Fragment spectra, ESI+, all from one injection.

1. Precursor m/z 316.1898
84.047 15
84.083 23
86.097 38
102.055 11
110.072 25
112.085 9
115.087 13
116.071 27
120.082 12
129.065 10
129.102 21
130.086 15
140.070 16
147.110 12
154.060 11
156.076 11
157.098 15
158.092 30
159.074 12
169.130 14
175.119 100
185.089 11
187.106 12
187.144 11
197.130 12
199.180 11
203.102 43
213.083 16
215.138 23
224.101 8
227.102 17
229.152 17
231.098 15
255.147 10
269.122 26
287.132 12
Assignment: By mass alone: 120.082 C8H10N+, 116.071 C5H10NO2+, 115.087 C5H11N2O+, 102.055 C4H8NO2+, 86.097 C5H12N+. RT = 158 s

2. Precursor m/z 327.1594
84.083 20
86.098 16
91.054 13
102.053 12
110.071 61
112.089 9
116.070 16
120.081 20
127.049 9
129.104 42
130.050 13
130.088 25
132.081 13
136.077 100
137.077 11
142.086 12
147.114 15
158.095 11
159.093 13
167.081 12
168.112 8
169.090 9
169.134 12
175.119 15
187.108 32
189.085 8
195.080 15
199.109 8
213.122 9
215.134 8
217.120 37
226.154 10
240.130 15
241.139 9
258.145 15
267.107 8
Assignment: By mass alone: 169.134 C9H17N2O+, 132.081 C9H10N+, 127.049 C5H7N2O2+, 120.081 C8H10N+, 116.070 C5H10NO2+, 110.071 C5H8N3+, 91.054 C7H7+. RT = 151 s

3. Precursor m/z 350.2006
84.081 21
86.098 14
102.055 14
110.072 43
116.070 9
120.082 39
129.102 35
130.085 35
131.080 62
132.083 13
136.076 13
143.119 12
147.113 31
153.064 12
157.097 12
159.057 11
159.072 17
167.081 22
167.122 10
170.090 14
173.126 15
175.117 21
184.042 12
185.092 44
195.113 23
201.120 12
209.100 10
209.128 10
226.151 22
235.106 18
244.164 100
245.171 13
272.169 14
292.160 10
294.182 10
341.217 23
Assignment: Ion formula probably C16H29N3NaO4+. The call may need more than this one scan. Confidence 0.53. RT = 169 s

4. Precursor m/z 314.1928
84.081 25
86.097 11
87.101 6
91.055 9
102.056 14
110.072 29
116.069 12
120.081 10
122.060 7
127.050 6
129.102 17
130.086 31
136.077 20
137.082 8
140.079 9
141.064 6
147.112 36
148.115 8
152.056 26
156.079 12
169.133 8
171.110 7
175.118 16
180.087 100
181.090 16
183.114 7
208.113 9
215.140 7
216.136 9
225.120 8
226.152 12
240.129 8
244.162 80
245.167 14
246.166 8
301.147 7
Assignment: By mass alone: 147.112 C6H15N2O2+, 120.081 C8H10N+, 91.055 C7H7+, 86.097 C5H12N+, 84.081 C5H10N+. RT = 142 s

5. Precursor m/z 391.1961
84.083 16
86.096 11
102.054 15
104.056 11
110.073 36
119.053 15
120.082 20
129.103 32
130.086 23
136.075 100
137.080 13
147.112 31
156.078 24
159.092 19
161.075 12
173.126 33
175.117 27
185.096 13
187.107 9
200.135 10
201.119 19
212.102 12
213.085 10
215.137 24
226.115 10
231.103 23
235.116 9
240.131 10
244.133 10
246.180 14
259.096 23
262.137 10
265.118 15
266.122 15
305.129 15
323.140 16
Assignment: By mass alone: 147.112 C6H15N2O2+, 129.103 C6H13N2O+, 102.054 C4H8NO2+, 86.096 C5H12N+. RT = 175 s

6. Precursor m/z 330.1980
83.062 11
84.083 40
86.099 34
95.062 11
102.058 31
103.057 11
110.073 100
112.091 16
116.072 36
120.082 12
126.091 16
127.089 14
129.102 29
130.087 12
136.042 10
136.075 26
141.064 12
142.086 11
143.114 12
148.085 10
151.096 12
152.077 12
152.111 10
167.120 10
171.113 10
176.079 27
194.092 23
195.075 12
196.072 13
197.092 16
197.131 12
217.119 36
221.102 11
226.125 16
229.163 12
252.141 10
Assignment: By mass alone: 130.087 C6H12NO2+, 129.102 C6H13N2O+, 120.082 C8H10N+. RT = 152 s

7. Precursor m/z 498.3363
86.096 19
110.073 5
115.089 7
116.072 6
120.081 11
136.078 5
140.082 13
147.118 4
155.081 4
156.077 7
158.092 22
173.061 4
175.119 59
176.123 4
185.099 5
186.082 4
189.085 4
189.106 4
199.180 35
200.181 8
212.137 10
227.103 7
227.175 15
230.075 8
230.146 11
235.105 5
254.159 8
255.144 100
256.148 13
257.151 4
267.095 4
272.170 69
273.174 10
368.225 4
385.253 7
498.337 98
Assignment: Ion C23H44N7O5+, likely [M+H]+ of C23H43N7O5; structure open. Class: Polypeptides. Confidence 0.87. RT = 154 s.
Structure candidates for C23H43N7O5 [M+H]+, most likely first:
5% CCC(C)C(N)C(=O)NC(C(=O)N1CCCC1C(=O)NC(CCCNC(=N)N)C(=O)O)C(C)CC (in silico)
3% CCC(C)C(NC(=O)C(N)CC(C)C)C(=O)N1CCCC1C(=O)NC(CCCNC(=N)N)C(=O)O (in silico)
3% CCC(C)C(N)C(=O)NC(CC(C)C)C(=O)N1CCCC1C(=O)NC(CCCNC(=N)N)C(=O)O (in silico)
89% not listed

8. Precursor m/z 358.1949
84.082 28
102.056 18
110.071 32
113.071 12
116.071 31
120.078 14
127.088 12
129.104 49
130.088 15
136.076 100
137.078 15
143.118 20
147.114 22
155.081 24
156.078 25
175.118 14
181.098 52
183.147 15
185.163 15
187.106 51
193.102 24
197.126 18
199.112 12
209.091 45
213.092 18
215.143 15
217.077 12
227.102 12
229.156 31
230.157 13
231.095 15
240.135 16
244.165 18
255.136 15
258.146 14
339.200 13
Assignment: By mass alone: 116.071 C5H10NO2+, 113.071 C5H9N2O+, 102.056 C4H8NO2+. RT = 154 s

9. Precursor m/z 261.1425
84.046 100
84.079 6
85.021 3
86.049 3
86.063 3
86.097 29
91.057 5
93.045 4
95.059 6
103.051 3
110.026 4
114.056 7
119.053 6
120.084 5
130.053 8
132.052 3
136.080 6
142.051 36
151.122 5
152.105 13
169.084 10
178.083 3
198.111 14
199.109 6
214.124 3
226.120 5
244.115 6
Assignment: Ion formula probably C11H21N2O5+. This scan alone may not settle the call. RT = 144 s

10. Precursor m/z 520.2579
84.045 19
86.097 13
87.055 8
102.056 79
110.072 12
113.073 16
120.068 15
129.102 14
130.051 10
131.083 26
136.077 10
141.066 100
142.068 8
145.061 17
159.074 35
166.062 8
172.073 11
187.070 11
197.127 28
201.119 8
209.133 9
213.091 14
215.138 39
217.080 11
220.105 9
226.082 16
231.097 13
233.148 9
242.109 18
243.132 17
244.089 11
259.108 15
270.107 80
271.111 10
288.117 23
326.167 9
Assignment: Ion C21H38N5O10+, likely [M+H]+ of C21H37N5O10; structure open. Confidence 0.80. RT = 151 s

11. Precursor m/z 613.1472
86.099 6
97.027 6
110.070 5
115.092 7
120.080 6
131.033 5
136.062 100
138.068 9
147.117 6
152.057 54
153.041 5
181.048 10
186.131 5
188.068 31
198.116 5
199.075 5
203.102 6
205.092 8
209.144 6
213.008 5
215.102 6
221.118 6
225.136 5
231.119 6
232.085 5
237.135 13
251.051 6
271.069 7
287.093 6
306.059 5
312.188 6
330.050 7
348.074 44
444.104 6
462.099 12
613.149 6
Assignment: [M+H]+ of C20H25N10O11P; a weak lead is Nc1nc2c(ncn2C2OC(CO)C(OP(=O)(O)OCC3OC(n4cnc5c(N)ncnc54)C(O)C3O)C2O)c(=O)[nH]1 or something close to it. Class: Purine nucleotides. Confidence 0.50. RT = 137 s.
Structure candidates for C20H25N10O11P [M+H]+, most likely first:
20% Nc1nc2c(ncn2C2OC(COP(=O)(O)OC3C(CO)OC(n4cnc5c(N)ncnc54)C3O)C(O)C2O)c(=O)[nH]1
17% Nc1nc2c(ncn2C2OC(CO)C(OP(=O)(O)OCC3OC(n4cnc5c(N)ncnc54)C(O)C3O)C2O)c(=O)[nH]1
15% Nc1nc2c(ncn2C2OC(CO)C(O)C2OP(=O)(O)OCC2OC(n3cnc4c(N)ncnc43)C(O)C2O)c(=O)[nH]1
4% Nc1ncc2ncn(C3OC(COP(=O)(O)OC4C(O)C(CO)OC4n4cnc5c(=O)[nH]c(N)nc54)C(O)C3O)c2n1
3% NC1=NC(=O)C2N=CN(C3OC(CO)C(O)C3OP(=O)(O)OCC3OC(n4cnc5c(N)ncnc54)C(O)C3O)C2=N1
41% not listed

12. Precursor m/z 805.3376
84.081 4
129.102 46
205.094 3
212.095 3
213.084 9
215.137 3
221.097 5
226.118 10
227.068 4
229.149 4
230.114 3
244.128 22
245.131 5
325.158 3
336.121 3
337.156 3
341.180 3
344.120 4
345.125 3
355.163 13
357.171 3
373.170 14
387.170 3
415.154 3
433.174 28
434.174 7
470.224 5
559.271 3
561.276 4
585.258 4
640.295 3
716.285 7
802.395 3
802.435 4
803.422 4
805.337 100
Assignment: Ion formula probably C32H53N8O14S+. Confidence 0.58. RT = 167 s

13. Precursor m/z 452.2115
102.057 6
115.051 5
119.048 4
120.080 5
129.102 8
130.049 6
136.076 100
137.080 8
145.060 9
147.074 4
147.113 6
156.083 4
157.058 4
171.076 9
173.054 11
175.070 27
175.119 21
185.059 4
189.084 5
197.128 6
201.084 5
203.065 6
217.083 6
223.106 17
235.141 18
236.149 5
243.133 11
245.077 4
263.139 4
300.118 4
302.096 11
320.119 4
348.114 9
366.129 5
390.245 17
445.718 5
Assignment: Ion formula probably C20H30N5O7+. This scan alone may not settle the call. Confidence 0.77. RT = 159 s

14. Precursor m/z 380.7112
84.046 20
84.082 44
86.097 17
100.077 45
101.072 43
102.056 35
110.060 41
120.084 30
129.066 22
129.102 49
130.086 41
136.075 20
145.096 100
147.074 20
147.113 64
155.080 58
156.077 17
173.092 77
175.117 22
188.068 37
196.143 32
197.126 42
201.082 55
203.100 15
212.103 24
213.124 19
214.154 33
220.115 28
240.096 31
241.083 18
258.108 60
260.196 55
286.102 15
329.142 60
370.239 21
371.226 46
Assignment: By mass alone: 173.092 C7H13N2O3+, 145.096 C6H13N2O2+, 102.056 C4H8NO2+, 86.097 C5H12N+. RT = 141 s

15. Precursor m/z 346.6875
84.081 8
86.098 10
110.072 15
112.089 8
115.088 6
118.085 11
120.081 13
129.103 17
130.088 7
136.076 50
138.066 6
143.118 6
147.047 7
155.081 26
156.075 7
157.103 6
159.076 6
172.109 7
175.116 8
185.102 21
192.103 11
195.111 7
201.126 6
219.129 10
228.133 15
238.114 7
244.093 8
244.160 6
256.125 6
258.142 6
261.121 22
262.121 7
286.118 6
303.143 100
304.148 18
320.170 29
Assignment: By mass alone: 136.076 C8H10NO+, 129.103 C6H13N2O+, 120.081 C8H10N+, 118.085 C5H12NO2+, 84.081 C5H10N+. RT = 167 s

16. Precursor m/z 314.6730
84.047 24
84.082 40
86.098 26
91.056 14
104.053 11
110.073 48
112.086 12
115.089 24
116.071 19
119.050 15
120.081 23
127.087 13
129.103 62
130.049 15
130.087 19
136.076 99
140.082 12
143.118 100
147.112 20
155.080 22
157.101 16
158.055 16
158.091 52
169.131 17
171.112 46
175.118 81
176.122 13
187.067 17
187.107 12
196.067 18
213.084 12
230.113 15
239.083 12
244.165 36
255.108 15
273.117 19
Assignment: By mass alone: 112.086 C5H10N3+, 84.082 C5H10N+. RT = 146 s

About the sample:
Source: Mus musculus
Instrument: maXis 4G
Study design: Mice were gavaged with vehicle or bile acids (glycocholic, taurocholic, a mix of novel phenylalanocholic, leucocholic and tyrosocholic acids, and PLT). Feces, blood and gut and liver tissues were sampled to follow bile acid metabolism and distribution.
Extract: methanol-water (7:3)
Material: ileum
Treatment: vehicle
Data set: Bile acids gavage experiment
Keywords: bile acids, mice
